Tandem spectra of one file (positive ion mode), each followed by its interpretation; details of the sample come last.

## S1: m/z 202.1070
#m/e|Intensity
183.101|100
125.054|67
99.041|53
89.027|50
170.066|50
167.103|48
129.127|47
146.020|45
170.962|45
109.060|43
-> Not annotated. It comes off at 1.1 min.

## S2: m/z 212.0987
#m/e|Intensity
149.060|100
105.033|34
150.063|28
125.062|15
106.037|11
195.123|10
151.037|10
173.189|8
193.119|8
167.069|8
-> Unknown. It comes off at 1.2 min.

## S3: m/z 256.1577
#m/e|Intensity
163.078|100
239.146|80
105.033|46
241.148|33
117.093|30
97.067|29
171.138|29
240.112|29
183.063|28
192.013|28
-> Low-mass fragments fit 97.067 C6H9O+. It comes off at 1.3 min.

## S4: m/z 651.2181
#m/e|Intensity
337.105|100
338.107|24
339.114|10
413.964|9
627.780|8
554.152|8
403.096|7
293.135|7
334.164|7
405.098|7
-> Tentative composition C36H36NaO10+. Another ion of the same compound would help confirm this. It comes off at 1.5 min.

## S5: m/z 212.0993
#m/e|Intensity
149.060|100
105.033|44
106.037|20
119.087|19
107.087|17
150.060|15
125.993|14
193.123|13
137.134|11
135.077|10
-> Not annotated. It comes off at 1.8 min.

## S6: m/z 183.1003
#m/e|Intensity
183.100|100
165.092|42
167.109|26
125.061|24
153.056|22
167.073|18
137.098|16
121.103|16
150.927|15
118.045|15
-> Tentative composition C6H11N6O+. This scan alone may not settle the call. Much of the strong signal is not assigned to this ion. It comes off at 2.0 min.

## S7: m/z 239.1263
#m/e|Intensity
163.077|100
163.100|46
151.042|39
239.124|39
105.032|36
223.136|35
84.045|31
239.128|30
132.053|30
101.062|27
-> Low-mass fragments fit 101.062 C5H9O2+. It comes off at 2.0 min.

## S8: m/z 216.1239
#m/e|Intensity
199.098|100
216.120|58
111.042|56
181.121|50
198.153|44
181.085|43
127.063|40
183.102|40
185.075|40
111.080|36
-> Mass differences fit NH3 to 199.098. It comes off at 2.1 min.

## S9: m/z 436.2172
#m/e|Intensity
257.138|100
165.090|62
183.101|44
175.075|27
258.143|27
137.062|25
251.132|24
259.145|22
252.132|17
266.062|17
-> No annotation. It comes off at 2.3 min.

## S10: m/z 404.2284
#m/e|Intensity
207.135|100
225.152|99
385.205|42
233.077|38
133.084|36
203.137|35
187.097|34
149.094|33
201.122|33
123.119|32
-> Low-mass fragments fit 123.119 C9H15+. It comes off at 2.3 min.

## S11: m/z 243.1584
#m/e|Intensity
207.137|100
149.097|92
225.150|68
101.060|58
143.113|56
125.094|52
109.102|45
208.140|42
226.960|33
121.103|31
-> Ion formula C13H23O4+; adduct and structure open. This scan alone may not settle the call. Much of the strong signal is not assigned to this ion. It comes off at 2.4 min.

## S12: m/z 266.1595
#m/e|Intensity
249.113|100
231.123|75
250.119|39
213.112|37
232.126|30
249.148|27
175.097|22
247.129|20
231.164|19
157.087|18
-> Mass differences fit H2O + NH3 to 231.123, C3H9NO2 to 175.097. It comes off at 2.6 min.

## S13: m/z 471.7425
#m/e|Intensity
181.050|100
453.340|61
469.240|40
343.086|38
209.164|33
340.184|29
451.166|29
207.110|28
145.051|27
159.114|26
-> No confident match or formula. It comes off at 2.8 min.

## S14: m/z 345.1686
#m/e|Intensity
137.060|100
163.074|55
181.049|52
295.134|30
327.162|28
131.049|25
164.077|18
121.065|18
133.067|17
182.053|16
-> Tentative composition C20H25O5+. It comes off at 2.9 min.
Peak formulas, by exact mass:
  121.065 C8H9O+
  131.049 C9H7O+
  133.067 C9H9O+
  137.060 C8H9O2+
  295.134 C19H19O3+ (loss of CH6O2)
  327.162 C20H23O4+ (loss of H2O)
Possible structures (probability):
  Secoisolariciresinol, COc1cc(CC(CO)C(CO)Cc2ccc(O)c(OC)c2)ccc1O as [M+H-H2O]+ 0.10
  3,4-Divanillyltetrahydrofuran, COc1cc(CC2COCC2Cc2ccc(O)c(OC)c2)ccc1O as [M+H]+ 0.05
  something else 0.85

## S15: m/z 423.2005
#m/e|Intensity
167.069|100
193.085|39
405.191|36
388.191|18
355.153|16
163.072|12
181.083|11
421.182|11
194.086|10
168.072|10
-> Mass differences fit H2O to 405.191. It comes off at 3.0 min.

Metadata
Organism or sample type: Homo sapiens
Acquired on: maXis
Preparation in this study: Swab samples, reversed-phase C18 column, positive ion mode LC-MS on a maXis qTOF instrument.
This injection: method: C18 column, positive mode, maXis; material: skin swab, foot
Dataset: Surferbiome Morocco
